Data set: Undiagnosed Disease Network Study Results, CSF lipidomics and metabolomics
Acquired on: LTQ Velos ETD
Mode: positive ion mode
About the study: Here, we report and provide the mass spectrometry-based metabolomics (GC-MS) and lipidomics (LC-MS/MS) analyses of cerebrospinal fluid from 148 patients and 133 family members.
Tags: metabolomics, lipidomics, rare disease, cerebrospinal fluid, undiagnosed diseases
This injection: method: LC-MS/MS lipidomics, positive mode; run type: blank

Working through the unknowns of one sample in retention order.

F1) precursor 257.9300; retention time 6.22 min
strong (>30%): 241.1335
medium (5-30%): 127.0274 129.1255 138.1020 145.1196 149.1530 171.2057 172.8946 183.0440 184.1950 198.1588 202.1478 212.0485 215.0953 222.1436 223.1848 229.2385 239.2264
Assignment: No annotation.

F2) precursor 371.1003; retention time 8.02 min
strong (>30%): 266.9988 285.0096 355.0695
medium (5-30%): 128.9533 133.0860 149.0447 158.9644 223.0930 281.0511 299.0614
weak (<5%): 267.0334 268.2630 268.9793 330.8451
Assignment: Reads as siloxane background ion. This scan alone may not settle the call. (p = 0.92)

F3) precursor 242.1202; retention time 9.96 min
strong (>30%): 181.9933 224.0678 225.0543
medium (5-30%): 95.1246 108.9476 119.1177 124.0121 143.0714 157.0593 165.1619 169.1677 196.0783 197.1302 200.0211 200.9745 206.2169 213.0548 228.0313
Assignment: Losses from the precursor: C2H6O to 196.0783. By mass alone: 119.1177 C5H15N2O+.
